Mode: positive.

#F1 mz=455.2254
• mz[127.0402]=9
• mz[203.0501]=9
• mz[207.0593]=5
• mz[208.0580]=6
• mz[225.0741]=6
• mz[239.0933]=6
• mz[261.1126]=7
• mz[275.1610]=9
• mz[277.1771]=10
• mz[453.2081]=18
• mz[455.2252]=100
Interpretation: Ion formula C21H36NaO9+; adduct and structure open. A better scan would help confirm this. RT = 3.5 min

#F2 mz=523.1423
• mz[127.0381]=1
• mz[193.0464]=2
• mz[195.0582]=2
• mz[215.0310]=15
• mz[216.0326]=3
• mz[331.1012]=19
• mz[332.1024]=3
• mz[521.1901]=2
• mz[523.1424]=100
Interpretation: [M+Na]+ of C22H28O13; probably COc1cc2ccc(=O)oc2cc1OC1OC(COC2OC(C)C(O)C(O)C2O)C(O)C(O)C1O or a near isomer. RT = 3.0 min.
Peak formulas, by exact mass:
  m/z 127.0381 C6H7O3+
  m/z 193.0464 C8H10NaO4+
  m/z 215.0310 C10H8NaO4+
  m/z 523.1424 C22H28NaO13+ precursor

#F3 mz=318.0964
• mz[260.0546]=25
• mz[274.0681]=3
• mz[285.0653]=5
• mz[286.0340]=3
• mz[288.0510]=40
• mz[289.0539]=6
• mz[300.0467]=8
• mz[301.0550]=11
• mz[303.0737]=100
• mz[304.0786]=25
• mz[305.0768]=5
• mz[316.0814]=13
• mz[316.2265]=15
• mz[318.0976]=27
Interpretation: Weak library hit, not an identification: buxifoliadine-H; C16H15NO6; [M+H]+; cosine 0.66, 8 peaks. Formula candidates: C16H16NO6+ 0.88. If right, neutral C16H15NO6, [M+H]+. Under C16H16NO6+: fragments: 288.0510 C14H10NO6+, 260.0546 C13H10NO5+. RT = 4.6 min

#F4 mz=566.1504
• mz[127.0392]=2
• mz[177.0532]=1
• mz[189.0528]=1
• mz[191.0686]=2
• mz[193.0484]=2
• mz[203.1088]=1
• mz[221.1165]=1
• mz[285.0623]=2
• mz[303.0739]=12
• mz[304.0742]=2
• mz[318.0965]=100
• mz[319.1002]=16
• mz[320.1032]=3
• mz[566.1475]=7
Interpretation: Ion C25H28NO14+, likely [M+H]+ of C25H27NO14; structure open. RT = 4.4 min.
Peak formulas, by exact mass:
  m/z 303.0739 C15H13NO6+•
  m/z 318.0965 C16H16NO6+
  m/z 566.1475 C25H28NO14+ precursor

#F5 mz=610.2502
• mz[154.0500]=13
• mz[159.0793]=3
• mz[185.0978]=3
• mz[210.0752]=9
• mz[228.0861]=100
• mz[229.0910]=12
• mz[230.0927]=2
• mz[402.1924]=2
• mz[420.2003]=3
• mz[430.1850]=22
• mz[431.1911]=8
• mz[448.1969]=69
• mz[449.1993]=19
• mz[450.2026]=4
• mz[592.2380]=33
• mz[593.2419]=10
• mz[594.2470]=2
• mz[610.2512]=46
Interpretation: Ion C29H40NO13+, likely [M+H]+ of C29H39NO13; structure open. RT = 2.9 min.
Peak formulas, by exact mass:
  m/z 154.0500 C7H8NO3+
  m/z 210.0752 C10H12NO4+
  m/z 228.0861 C10H14NO5+
  m/z 430.1850 C23H28NO7+
  m/z 448.1969 C23H30NO8+
  m/z 592.2380 C29H38NO12+ (loss of H2O)
  m/z 610.2512 C29H40NO13+ precursor

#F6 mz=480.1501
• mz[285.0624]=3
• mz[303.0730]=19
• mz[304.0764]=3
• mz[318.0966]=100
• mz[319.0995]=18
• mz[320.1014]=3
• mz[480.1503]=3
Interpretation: Ion C22H26NO11+, likely [M+H]+ of C22H25NO11; structure open. Class: Quinolines and derivatives. RT = 4.4 min.
Peak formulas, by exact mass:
  m/z 303.0730 C15H13NO6+•
  m/z 318.0966 C16H16NO6+
  m/z 480.1503 C22H26NO11+ precursor

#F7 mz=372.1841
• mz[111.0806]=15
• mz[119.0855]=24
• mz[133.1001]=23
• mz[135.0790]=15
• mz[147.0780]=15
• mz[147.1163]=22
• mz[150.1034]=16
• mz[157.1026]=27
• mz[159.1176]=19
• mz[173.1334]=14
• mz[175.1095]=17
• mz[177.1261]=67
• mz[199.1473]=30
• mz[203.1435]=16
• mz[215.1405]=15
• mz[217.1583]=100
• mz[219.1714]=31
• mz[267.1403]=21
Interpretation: Best ion formula, uncertain: C18H30NO5S+. RT = 3.2 min.
Peak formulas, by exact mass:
  m/z 111.0806 C7H11O+
  m/z 119.0855 C9H11+
  m/z 133.1001 C10H13+
  m/z 147.1163 C11H15+
  m/z 150.1034 C10H14O+•
  m/z 177.1261 C12H17O+
  m/z 199.1473 C15H19+
  m/z 203.1435 C14H19O+
  m/z 217.1583 C15H21O+
  m/z 267.1403 C15H23O2S+

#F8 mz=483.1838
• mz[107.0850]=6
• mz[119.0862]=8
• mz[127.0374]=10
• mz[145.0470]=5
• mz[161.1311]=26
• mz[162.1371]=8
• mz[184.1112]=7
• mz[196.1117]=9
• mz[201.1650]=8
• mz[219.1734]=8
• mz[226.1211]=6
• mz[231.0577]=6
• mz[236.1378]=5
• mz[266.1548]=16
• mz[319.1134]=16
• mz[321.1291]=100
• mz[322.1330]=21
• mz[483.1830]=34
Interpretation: Ion C21H32NaO11+, likely [M+Na]+ of C21H32O11; structure open. A better scan would help confirm this. RT = 3.7 min.
Peak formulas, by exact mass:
  m/z 107.0850 C8H11+
  m/z 119.0862 C9H11+
  m/z 145.0470 C4H10NaO4+
  m/z 161.1311 C12H17+
  m/z 219.1734 C15H23O+
  m/z 319.1134 C15H20NaO6+
  m/z 321.1291 C15H22NaO6+
  m/z 483.1830 C21H32NaO11+ precursor

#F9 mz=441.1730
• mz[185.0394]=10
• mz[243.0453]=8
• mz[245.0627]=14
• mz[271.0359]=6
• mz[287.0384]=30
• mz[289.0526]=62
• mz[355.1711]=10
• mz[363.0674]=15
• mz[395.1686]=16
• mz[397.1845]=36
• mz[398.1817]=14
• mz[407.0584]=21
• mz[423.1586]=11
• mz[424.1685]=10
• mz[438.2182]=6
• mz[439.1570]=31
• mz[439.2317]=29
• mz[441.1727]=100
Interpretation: Best ion formula, uncertain: C19H30NaO10+. RT = 3.9 min.
Peak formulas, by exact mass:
  m/z 243.0453 C8H12NaO7+
  m/z 245.0627 C8H14NaO7+
  m/z 289.0526 C9H14NaO9+
  m/z 355.1711 C16H28NaO7+ (loss of C3H2O3)
  m/z 395.1686 C18H28NaO8+ (loss of CH2O2)
  m/z 397.1845 C18H30NaO8+ (loss of CO2)
  m/z 423.1586 C19H28NaO9+ (loss of H2O)
  m/z 424.1685 C19H29NaO9+•
  m/z 441.1727 C19H30NaO10+ precursor

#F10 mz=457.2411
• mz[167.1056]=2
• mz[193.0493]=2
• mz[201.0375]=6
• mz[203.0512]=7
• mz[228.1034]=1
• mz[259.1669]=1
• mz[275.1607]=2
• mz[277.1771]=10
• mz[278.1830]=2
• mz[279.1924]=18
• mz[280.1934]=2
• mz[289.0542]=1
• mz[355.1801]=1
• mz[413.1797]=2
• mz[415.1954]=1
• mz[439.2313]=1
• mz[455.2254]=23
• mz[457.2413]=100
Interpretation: Ion C21H38NaO9+, likely [M+Na]+ of C21H38O9; structure open. RT = 3.5 min.
Peak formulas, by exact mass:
  m/z 167.1056 C10H15O2+
  m/z 193.0493 C10H9O4+
  m/z 203.0512 C6H12NaO6+
  m/z 259.1669 C15H24NaO2+
  m/z 275.1607 C15H24NaO3+
  m/z 277.1771 C15H26NaO3+
  m/z 279.1924 C15H28NaO3+
  m/z 413.1797 C18H30NaO9+ (loss of C3H8)
  m/z 439.2313 C21H36NaO8+ (loss of H2O)
  m/z 457.2413 C21H38NaO9+ precursor

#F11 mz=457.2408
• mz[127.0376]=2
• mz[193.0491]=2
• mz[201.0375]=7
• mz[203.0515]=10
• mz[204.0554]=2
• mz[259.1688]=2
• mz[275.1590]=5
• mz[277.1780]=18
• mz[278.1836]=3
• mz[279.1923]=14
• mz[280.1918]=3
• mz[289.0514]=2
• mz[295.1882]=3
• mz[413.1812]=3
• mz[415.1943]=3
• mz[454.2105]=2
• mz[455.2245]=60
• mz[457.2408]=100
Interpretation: Ion C21H38NaO9+, likely [M+Na]+ of C21H38O9; structure open. RT = 3.5 min

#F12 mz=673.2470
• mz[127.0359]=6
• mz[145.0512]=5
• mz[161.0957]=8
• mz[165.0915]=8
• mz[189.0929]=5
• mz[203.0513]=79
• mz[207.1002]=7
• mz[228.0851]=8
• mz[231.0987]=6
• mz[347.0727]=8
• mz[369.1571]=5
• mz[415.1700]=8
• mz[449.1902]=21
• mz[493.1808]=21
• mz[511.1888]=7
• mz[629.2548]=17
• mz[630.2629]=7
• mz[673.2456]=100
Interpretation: [M+Na]+ of C32H42O14; a weak lead is CC1(C)OC2CC(=O)OCC23C1CC(=O)C1(C)C3CCC(C)(C(OC2OC(CO)C(O)C(O)C2O)c2ccoc2)C12OC2C(=O)O or something close to it. Class: Prenol lipids. RT = 3.8 min.
Chance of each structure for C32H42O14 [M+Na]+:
  0.52 CC1(C)OC2CC(=O)OCC23C1CC(=O)C1(C)C3CCC(C)(C(OC2OC(CO)C(O)C(O)C2O)c2ccoc2)C12OC2C(=O)O
  0.06 Ichangin 4-glucoside, CC(C)(O)C1CC(=O)C2(C)C(CCC3(C)C(c4ccoc4)OC(=O)C4OC432)C12COC(=O)CC2OC1OC(CO)C(O)C(O)C1O
  0.04 CC(C)(OC1OC(CO)C(O)C(O)C1O)C1CC(=O)C2(C)C(CCC3(C)C(c4ccoc4)OC(=O)C4OC432)C12COC(=O)CC2O
  0.04 CC(C)(O)C1CC(=O)C2(C)C(CCC3(C)C(OC4OC(CO)C(O)C(O)C4O)(c4ccoc4)OC(=O)C4OC423)C1(C)C=CC(=O)O
  0.34 other
Peak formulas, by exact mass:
  m/z 127.0359 C4H8NaO3+
  m/z 161.0957 C11H13O+
  m/z 165.0915 C10H13O2+
  m/z 203.0513 C6H12NaO6+
  m/z 207.1002 C12H15O3+
  m/z 231.0987 C12H16NaO3+
  m/z 347.0727 C15H16NaO8+
  m/z 415.1700 C21H28NaO7+
  m/z 449.1902 C25H30NaO6+
  m/z 493.1808 C26H30NaO8+
  m/z 629.2548 C31H42NaO12+ (loss of CO2)
  m/z 673.2456 C32H42NaO14+ precursor

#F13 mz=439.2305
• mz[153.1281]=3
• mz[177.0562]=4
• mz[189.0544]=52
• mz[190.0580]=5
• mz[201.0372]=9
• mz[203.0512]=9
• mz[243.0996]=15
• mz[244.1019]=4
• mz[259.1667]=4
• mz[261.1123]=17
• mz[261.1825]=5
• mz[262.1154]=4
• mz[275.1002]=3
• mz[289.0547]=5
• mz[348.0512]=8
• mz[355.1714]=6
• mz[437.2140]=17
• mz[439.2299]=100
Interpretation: Ion C21H36NaO8+, likely [M+Na]+ of C21H36O8; structure open. A better scan would help confirm this. RT = 4.1 min.
Peak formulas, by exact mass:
  m/z 189.0544 C11H9O3+
  m/z 201.0372 C6H10NaO6+
  m/z 203.0512 C6H12NaO6+
  m/z 259.1667 C15H24NaO2+
  m/z 355.1714 C16H28NaO7+ (loss of C5H8O)
  m/z 439.2299 C21H36NaO8+ precursor

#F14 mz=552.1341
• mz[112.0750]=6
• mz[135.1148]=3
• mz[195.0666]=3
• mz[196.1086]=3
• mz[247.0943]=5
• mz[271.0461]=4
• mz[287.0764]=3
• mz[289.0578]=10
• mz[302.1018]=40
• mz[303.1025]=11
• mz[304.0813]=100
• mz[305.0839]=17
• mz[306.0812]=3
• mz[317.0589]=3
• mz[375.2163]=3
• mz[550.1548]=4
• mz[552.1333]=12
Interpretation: Best ion formula, uncertain: C24H26NO14+. A better scan would help confirm this. RT = 4.5 min.
Peak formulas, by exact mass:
  m/z 112.0750 C6H10NO+
  m/z 247.0943 C14H15O4+
  m/z 302.1018 C16H16NO5+
  m/z 304.0813 C15H14NO6+
  m/z 552.1333 C24H26NO14+ precursor

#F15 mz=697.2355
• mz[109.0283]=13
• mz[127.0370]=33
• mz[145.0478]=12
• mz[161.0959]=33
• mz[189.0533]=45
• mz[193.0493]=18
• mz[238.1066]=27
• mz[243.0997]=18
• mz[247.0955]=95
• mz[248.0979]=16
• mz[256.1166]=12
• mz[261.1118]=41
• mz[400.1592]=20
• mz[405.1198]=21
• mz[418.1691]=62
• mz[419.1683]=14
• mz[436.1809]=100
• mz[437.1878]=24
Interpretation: Ion C32H41O17+, likely [M+H]+ of C32H40O17; structure open. A better scan would help confirm this. RT = 4.1 min.
Peak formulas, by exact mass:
  m/z 109.0283 C6H5O2+
  m/z 161.0959 C11H13O+
  m/z 189.0533 C11H9O3+
  m/z 193.0493 C10H9O4+
  m/z 243.0997 C15H15O3+
  m/z 247.0955 C14H15O4+
  m/z 261.1118 C15H17O4+
  m/z 419.1683 C22H27O8+

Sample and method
Source given for the study: food metagenome
Instrument: maXis
Sample metadata: extract: ethanol-water (19:1); method: C18 reverse phase UHPLC, ESI positive, Bruker maXis impact HD; food category: food_source_plant; setting: solid material, frozen; material: Grapefruit_peel
Title: GFOP - Food - Beverage - Data set 1
